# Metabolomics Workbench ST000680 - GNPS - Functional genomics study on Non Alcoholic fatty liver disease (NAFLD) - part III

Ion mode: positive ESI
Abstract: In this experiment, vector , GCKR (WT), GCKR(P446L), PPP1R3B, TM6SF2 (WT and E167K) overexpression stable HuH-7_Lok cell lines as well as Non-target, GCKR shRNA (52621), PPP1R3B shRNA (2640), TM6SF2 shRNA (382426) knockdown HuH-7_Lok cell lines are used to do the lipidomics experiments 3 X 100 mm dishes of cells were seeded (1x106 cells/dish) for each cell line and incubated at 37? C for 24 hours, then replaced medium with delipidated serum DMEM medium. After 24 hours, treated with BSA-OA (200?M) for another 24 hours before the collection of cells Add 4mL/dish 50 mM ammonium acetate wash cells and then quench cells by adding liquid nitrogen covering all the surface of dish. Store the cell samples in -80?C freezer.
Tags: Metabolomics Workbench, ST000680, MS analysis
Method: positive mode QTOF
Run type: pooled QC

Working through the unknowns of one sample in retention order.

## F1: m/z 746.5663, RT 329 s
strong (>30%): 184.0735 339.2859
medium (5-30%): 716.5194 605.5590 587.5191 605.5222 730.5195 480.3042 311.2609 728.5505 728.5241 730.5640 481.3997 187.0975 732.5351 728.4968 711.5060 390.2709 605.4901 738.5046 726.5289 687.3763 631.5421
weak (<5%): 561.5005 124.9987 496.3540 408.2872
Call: Ion C41H81NO8P+, likely [M+H]+ of C41H80NO8P; structure open.
Peak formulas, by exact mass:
124.9987: C2H6O4P+
184.0735: C5H15NO4P+
187.0975: C9H15O4+
481.3997: C26H58O5P+
605.4901: C34H70O6P+
631.5421: C37H76O5P+
716.5194: C39H75NO8P+ (C2H6 lost)

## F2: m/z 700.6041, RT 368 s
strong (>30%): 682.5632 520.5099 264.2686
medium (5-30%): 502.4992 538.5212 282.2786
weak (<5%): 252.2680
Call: Ranked ion formulas (unconfirmed): C41H83NO5P+ (score 0.12, explains 97%).

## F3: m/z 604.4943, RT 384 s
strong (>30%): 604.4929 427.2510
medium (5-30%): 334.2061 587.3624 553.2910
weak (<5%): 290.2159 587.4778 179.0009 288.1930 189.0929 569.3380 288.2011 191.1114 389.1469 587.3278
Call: Ion formula probably C35H67NNaO5+. Another ion of the same compound would help confirm this. Some main peaks are unassigned, so the spectrum may be mixed.
